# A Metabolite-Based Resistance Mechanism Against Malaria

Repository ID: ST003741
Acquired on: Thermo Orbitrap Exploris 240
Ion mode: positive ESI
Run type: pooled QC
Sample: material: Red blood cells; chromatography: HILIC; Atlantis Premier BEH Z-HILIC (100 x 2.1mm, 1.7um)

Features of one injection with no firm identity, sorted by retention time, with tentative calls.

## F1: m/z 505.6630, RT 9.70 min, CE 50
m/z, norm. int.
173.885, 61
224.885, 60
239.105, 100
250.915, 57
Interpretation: Likely inorganic or metal-containing ion.

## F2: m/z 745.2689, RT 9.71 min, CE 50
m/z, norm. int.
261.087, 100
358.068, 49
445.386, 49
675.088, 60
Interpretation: Likely multiply charged ion. Another ion of the same compound would help confirm this.

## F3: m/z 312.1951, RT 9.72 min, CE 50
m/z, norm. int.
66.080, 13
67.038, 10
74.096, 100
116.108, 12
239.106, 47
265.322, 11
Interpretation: Ion C20H26NO2+, likely [M+H]+ of C20H25NO2; structure open.
Peaks:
  74.096 = C4H12N+
  116.108 = C6H14NO+ (C14H12O lost)
  239.106 = C16H15O2+ (C4H11N lost)
Structure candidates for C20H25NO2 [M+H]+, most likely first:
  Adiphenine, CCN(CC)CCOC(=O)C(c1ccccc1)c1ccccc1 0.42
  other 0.58

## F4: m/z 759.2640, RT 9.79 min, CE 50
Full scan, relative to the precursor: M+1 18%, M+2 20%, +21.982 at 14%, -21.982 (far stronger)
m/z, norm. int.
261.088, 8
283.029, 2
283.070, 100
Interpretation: No formula scored well. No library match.

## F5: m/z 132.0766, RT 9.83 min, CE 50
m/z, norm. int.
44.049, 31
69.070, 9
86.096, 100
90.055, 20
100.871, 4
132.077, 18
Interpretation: The ion is C4H10N3O2+. Much of the strong signal is not assigned to this ion. The spectrum may be mixed.

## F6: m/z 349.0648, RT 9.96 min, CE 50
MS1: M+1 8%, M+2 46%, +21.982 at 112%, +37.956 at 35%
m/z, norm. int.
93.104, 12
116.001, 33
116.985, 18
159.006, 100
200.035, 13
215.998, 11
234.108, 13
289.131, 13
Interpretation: No formula scored well. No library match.

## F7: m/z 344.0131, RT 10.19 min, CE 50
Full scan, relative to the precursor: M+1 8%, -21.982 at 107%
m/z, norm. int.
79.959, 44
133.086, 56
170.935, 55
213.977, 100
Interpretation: Likely inorganic or metal-containing ion.

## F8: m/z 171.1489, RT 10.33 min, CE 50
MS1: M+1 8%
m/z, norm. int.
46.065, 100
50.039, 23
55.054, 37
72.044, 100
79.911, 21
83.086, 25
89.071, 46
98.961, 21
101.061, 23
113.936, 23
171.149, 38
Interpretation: [M+H]+ of C9H18N2O, probably 3-Cyclohexyl-1,1-dimethylurea, CN(C)C(=O)NC1CCCCC1.
Peaks:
  46.065 = C2H8N+ (C7H11NO lost)
  55.054 = C4H7+ (C5H12N2O lost)
  72.044 = C3H6NO+ (C6H13N lost)
  83.086 = C6H11+ (C3H8N2O lost)
  89.071 = C3H9N2O+ (C6H10 lost)
  171.149 = C9H19N2O+ precursor
Structure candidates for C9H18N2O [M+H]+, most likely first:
  3-Cyclohexyl-1,1-dimethylurea, CN(C)C(=O)NC1CCCCC1 0.90
  other 0.10

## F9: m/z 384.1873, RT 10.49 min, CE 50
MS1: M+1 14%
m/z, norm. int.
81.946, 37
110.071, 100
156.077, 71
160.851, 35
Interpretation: Ion formula probably C16H26N5O6+.
Peaks:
  110.071 = C5H8N3+
  156.077 = C6H10N3O2+

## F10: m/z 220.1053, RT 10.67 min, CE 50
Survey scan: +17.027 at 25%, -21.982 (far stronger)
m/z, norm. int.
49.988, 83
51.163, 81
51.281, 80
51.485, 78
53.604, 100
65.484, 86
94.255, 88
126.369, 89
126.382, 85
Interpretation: The ion is C9H15N3NaO2+. This scan alone may not settle the call. Much of the strong signal is not assigned to this ion.

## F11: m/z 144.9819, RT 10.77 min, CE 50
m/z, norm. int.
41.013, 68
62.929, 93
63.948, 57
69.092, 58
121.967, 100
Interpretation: Likely inorganic or metal-containing ion. The spectrum may be mixed.

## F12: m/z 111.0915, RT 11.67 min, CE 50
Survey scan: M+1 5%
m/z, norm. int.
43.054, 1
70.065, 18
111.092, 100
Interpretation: The ion is C6H11N2+. This scan alone may not settle the call.
Peaks:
  43.054 = C3H7+ (C3H4N2 lost)
  70.065 = C4H8N+ (C2H3N lost)
  111.092 = C6H11N2+ precursor

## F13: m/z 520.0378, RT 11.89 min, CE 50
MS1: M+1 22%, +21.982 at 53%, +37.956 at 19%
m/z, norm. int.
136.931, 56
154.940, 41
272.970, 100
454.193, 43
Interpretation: Likely inorganic or metal-containing ion.

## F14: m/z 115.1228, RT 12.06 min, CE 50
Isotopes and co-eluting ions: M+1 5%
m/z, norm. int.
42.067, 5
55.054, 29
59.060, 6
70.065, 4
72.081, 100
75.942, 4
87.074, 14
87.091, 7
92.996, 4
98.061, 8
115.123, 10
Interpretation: Ion C6H15N2+, likely [M+H]+ of C6H14N2; structure open.
Peaks:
  55.054 = C4H7+ (C2H8N2 lost)
  59.060 = C2H7N2+ (C4H8 lost)
  70.065 = C4H8N+ (C2H7N lost)
  72.081 = C4H10N+ (C2H5N lost)
  87.091 = C4H11N2+ (C2H4 lost)
  115.123 = C6H15N2+ precursor
Structure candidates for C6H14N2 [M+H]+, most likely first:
  2,4,5-trimethylimidazolidine, CC1NC(C)C(C)N1 0.05
  2-methyl-1,3-diazepane, CC1NCCCCN1 0.04
  N'-ethenylbutane-1,4-diamine, C=CNCCCCN 0.04
  2-(aziridin-1-yl)-2-methylpropan-1-amine, CC(C)(CN)N1CC1 0.03
  other 0.84

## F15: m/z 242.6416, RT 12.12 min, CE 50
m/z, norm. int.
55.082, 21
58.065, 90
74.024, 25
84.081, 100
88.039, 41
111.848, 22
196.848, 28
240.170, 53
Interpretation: No formula scored well. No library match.
